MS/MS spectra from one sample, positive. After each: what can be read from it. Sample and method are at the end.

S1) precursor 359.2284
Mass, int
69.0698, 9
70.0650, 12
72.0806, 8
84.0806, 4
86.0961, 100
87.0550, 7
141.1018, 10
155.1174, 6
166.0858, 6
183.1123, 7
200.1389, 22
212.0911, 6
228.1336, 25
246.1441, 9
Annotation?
Tentatively Leu-Asn-Ile, CCC(C)C(NC(=O)C(CC(N)=O)NC(=O)C(N)CC(C)C)C(=O)O or a related isomer (C16H30N4O5, [M+H]+). It comes off at 136 s.
Candidates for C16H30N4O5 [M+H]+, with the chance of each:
Leu-Asn-Ile, CCC(C)C(NC(=O)C(CC(N)=O)NC(=O)C(N)CC(C)C)C(=O)O 0.17
Ile-Asn-Ile, CCC(C)C(N)C(=O)NC(CC(N)=O)C(=O)NC(C(=O)O)C(C)CC 0.12
Ile-Asn-Leu, CCC(C)C(N)C(=O)NC(CC(N)=O)C(=O)NC(CC(C)C)C(=O)O 0.07
Leu-Asn-Leu, CC(C)CC(N)C(=O)NC(CC(N)=O)C(=O)NC(CC(C)C)C(=O)O 0.06
something else 0.58
Peaks:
69.0698 C5H9+
70.0650 C4H8N+
72.0806 C4H10N+
84.0806 C5H10N+
86.0961 C5H12N+
87.0550 C3H7N2O+
141.1018 C7H13N2O+
155.1174 C8H15N2O+
166.0858 C9H12NO2+
183.1123 C9H15N2O2+
200.1389 C9H18N3O2+
212.0911 C10H14NO4+
228.1336 C10H18N3O3+
246.1441 C10H20N3O4+

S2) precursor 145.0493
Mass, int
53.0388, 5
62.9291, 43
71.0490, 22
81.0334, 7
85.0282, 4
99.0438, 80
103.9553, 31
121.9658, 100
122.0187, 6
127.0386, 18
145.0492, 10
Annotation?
The ion is C6H9O4+. Much of the strong signal is not assigned to this ion. It comes off at 141 s.

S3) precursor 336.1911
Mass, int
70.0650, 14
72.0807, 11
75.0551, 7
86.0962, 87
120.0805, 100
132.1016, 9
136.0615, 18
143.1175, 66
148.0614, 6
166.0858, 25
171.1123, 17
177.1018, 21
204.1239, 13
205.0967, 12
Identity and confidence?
Tentatively Gly-Leu-Phe, CC(C)CC(NC(=O)CN)C(=O)NC(Cc1ccccc1)C(=O)O or a related isomer (C17H25N3O4, [M+H]+). It comes off at 141 s.
Candidates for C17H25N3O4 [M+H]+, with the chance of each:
Gly-Leu-Phe, CC(C)CC(NC(=O)CN)C(=O)NC(Cc1ccccc1)C(=O)O 0.29
Gly-Phe-Leu, CC(C)CC(NC(=O)C(Cc1ccccc1)NC(=O)CN)C(=O)O 0.05
Gly-Phe-Ile, CCC(C)C(NC(=O)C(Cc1ccccc1)NC(=O)CN)C(=O)O 0.05
Gly-Ile-Phe, CCC(C)C(NC(=O)CN)C(=O)NC(Cc1ccccc1)C(=O)O 0.05
something else 0.56
Peaks:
70.0650 C4H8N+
72.0807 C4H10N+
75.0551 C2H7N2O+
86.0962 C5H12N+
120.0805 C8H10N+
132.1016 C6H14NO2+
143.1175 C7H15N2O+
166.0858 C9H12NO2+
171.1123 C8H15N2O2+
177.1018 C10H13N2O+
205.0967 C11H13N2O2+

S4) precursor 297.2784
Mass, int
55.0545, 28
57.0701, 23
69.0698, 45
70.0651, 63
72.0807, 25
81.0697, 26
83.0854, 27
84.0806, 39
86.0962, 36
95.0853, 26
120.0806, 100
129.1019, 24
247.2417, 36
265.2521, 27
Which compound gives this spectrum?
Losses from the precursor: CH4O to 265.2521. Small ions: 95.0853 C7H11+, 86.0962 C5H12N+, 84.0806 C5H10N+, 83.0854 C6H11+, 81.0697 C6H9+, 72.0807 C4H10N+, 70.0651 C4H8N+, 69.0698 C5H9+, 57.0701 C4H9+, 55.0545 C4H7+. Possible markers: 86.0962 (leucine or isoleucine immonium), 84.0806 (lysine or pipecolate immonium), 70.0651 (proline immonium). It comes off at 129 s.

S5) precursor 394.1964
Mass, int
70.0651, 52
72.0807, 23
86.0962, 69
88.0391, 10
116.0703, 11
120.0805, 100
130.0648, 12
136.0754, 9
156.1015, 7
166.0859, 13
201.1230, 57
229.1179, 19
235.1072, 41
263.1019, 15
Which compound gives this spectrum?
C19H28N3O6+; most likely C19H27N3O6 as [M+H]+. No structure assigned. Likely class: Polypeptides. It comes off at 141 s.
Candidates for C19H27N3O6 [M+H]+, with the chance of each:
Asp-Phe-Ile, CCC(C)C(NC(=O)C(Cc1ccccc1)NC(=O)C(N)CC(=O)O)C(=O)O 0.17
Asp-Ile-Phe, CCC(C)C(NC(=O)C(N)CC(=O)O)C(=O)NC(Cc1ccccc1)C(=O)O 0.04
something else 0.79
Peaks:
70.0651 C4H8N+
72.0807 C4H10N+
86.0962 C5H12N+
88.0391 C3H6NO2+
116.0703 C5H10NO2+
120.0805 C8H10N+
130.0648 C9H8N+
136.0754 C8H10NO+
156.1015 C8H14NO2+
166.0859 C9H12NO2+
201.1230 C9H17N2O3+
229.1179 C10H17N2O4+
235.1072 C12H15N2O3+
263.1019 C13H15N2O4+

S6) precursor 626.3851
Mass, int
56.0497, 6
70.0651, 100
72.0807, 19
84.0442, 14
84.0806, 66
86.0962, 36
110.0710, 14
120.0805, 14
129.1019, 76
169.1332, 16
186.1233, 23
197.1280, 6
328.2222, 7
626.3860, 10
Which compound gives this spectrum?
Best ion formula, uncertain: C29H52N7O8+. A better scan would help confirm this. It comes off at 138 s.
Peaks:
56.0497 C3H6N+
70.0651 C4H8N+
72.0807 C4H10N+
84.0442 C4H6NO+
84.0806 C5H10N+
86.0962 C5H12N+
110.0710 C5H8N3+
120.0805 C8H10N+
129.1019 C6H13N2O+
169.1332 C9H17N2O+
186.1233 C8H16N3O2+
197.1280 C10H17N2O2+
328.2222 C16H30N3O4+
626.3860 precursor

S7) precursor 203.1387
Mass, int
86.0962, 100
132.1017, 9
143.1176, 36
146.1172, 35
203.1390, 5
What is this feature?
Tentatively methyl (2S)-2-[(2-aminoacetyl)amino]-4-methylpentanoate, COC(=O)C(CC(C)C)NC(=O)CN or a related isomer (C9H18N2O3, [M+H]+). Likely class: Carboxylic acids and derivatives. It comes off at 133 s.
Candidates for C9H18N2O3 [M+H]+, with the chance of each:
methyl (2S)-2-[(2-aminoacetyl)amino]-4-methylpentanoate, COC(=O)C(CC(C)C)NC(=O)CN 0.66
methyl (2S,3S)-2-[(2-aminoacetyl)amino]-3-methylpentanoate, CCC(C)C(NC(=O)CN)C(=O)OC 0.03
something else 0.31
Peaks:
86.0962 C5H12N+
132.1017 C6H14NO2+
143.1176 C7H15N2O+
146.1172 C7H16NO2+
203.1390 precursor

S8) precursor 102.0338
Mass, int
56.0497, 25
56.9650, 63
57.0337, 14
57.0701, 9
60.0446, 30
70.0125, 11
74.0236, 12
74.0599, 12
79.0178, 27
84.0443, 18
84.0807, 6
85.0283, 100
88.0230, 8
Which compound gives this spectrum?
No confident match or formula. It comes off at 129 s.

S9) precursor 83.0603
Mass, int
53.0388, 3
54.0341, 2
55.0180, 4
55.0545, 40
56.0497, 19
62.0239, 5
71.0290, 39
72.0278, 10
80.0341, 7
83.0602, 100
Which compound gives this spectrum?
C4H7N2+; most likely C4H6N2 as [M+H]+. No structure assigned. It comes off at 126 s.

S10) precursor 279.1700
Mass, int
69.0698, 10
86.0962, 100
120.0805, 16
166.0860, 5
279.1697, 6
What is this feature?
Tentatively H-Leu-Phe-OH, CC(C)CC(N)C(=O)NC(Cc1ccccc1)C(=O)O or a related isomer (C15H22N2O3, [M+H]+). Likely class: Carboxylic acids and derivatives. It comes off at 136 s.
Candidates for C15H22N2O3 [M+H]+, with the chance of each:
H-Leu-Phe-OH, CC(C)CC(N)C(=O)NC(Cc1ccccc1)C(=O)O 0.52
H-Ile-Phe, CCC(C)C(N)C(=O)NC(Cc1ccccc1)C(=O)O 0.06
something else 0.42
Peaks:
69.0698 C5H9+
86.0962 C5H12N+
120.0805 C8H10N+
166.0860 C9H12NO2+
279.1697 precursor

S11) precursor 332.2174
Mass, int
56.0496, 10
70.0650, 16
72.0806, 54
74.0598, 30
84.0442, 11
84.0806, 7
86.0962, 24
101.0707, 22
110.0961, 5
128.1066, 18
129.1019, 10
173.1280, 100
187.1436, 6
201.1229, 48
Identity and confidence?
C15H30N3O5+; most likely C15H29N3O5 as [M+H]+. No structure assigned. It comes off at 132 s.
Candidates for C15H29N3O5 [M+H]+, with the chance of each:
Thr-Val-Leu, CC(C)CC(NC(=O)C(NC(=O)C(N)C(C)O)C(C)C)C(=O)O 0.20
Thr-Val-Ile, CCC(C)C(NC(=O)C(NC(=O)C(N)C(C)O)C(C)C)C(=O)O 0.14
something else 0.66
Peaks:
56.0496 C3H6N+
70.0650 C4H8N+
72.0806 C4H10N+
74.0598 C3H8NO+
84.0442 C4H6NO+
84.0806 C5H10N+
86.0962 C5H12N+
101.0707 C4H9N2O+
110.0961 C7H12N+
128.1066 C7H14NO+
129.1019 C6H13N2O+
173.1280 C8H17N2O2+
187.1436 C9H19N2O2+
201.1229 C9H17N2O3+

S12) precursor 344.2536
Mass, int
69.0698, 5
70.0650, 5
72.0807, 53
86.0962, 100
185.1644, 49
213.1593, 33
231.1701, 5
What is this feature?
Tentatively Val-Leu-Ile, CCC(C)C(NC(=O)C(CC(C)C)NC(=O)C(N)C(C)C)C(=O)O or a related isomer (C17H33N3O4, [M+H]+). Likely class: Polypeptides. It comes off at 140 s.
Candidates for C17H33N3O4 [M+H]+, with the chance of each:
Val-Ile-Ile, CCC(C)C(NC(=O)C(NC(=O)C(N)C(C)C)C(C)CC)C(=O)O 0.06
Val-Ile-Leu, CCC(C)C(NC(=O)C(N)C(C)C)C(=O)NC(CC(C)C)C(=O)O 0.04
Val-Leu-Ile, CCC(C)C(NC(=O)C(CC(C)C)NC(=O)C(N)C(C)C)C(=O)O 0.03
something else 0.87
Peaks:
69.0698 C5H9+
70.0650 C4H8N+
72.0807 C4H10N+
86.0962 C5H12N+
185.1644 C10H21N2O+
213.1593 C11H21N2O2+
231.1701 C11H23N2O3+

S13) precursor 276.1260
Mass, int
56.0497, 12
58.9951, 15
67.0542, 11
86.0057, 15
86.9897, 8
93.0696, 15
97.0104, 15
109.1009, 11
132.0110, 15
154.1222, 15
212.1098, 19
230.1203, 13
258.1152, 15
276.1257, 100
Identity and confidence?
[M+H]+ of C12H21NO4S; best candidate, uncertain: 2-(7-carboxyheptyl)-1,3-thiazolidine-4-carboxylic acid, O=C(O)CCCCCCCC1NC(C(=O)O)CS1. Likely class: Carboxylic acids and derivatives. It comes off at 138 s.
Candidates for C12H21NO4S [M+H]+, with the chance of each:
2-(7-carboxyheptyl)-1,3-thiazolidine-4-carboxylic acid, O=C(O)CCCCCCCC1NC(C(=O)O)CS1 0.68
something else 0.32
Peaks:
56.0497 C3H6N+
58.9951 C2H3S+
67.0542 C5H7+
86.0057 C3H4NS+
86.9897 C3H3OS+
93.0696 C7H9+
97.0104 C5H5S+
109.1009 C8H13+
132.0110 C4H6NO2S+
154.1222 C9H16NO+
212.1098 C11H18NOS+
230.1203 C11H20NO2S+
258.1152 C12H20NO3S+
276.1257 precursor

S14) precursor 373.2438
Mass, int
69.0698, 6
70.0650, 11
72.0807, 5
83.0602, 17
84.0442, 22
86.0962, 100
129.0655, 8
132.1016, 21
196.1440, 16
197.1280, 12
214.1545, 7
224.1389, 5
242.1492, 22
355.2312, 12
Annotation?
Tentatively Gln-Leu-Ile, CCC(C)C(NC(=O)C(CC(C)C)NC(=O)C(N)CCC(N)=O)C(=O)O or a related isomer (C17H32N4O5, [M+H]+). It comes off at 137 s.
Candidates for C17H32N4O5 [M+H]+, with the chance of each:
Gln-Ile-Leu, CCC(C)C(NC(=O)C(N)CCC(N)=O)C(=O)NC(CC(C)C)C(=O)O 0.08
Gln-Leu-Ile, CCC(C)C(NC(=O)C(CC(C)C)NC(=O)C(N)CCC(N)=O)C(=O)O 0.05
Gln-Leu-Leu, CC(C)CC(NC(=O)C(CC(C)C)NC(=O)C(N)CCC(N)=O)C(=O)O 0.05
something else 0.82
Peaks:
69.0698 C5H9+
70.0650 C4H8N+
72.0807 C4H10N+
83.0602 C4H7N2+
84.0442 C4H6NO+
86.0962 C5H12N+
129.0655 C5H9N2O2+
132.1016 C6H14NO2+
196.1440 C10H18N3O+
197.1280 C10H17N2O2+
214.1545 C10H20N3O2+
224.1389 C11H18N3O2+
242.1492 C11H20N3O3+

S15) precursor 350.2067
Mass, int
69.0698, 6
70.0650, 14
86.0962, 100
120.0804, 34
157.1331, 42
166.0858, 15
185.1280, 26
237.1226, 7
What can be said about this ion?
Likely Ile-Ala-Phe, CCC(C)C(N)C(=O)NC(C)C(=O)NC(Cc1ccccc1)C(=O)O or a close isomer (C18H27N3O4, [M+H]+). Likely class: Polypeptides. It comes off at 139 s.
Candidates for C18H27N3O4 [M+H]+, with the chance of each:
Ile-Ala-Phe, CCC(C)C(N)C(=O)NC(C)C(=O)NC(Cc1ccccc1)C(=O)O 0.73
Leu-Ala-Phe, CC(C)CC(N)C(=O)NC(C)C(=O)NC(Cc1ccccc1)C(=O)O 0.06
something else 0.21
Peaks:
69.0698 C5H9+
70.0650 C4H8N+
86.0962 C5H12N+
120.0804 C8H10N+
157.1331 C8H17N2O+
166.0858 C9H12NO2+
185.1280 C9H17N2O2+
237.1226 C12H17N2O3+

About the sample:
Species: Mus musculus
Mass spectrometer: Q Exactive
Method: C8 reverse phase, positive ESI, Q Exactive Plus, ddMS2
Time: 89 days
Material: stomach tissue
Health: Chagas disease (infected)
Stomach position: left
Study: Mice GIMap Stomach Positive
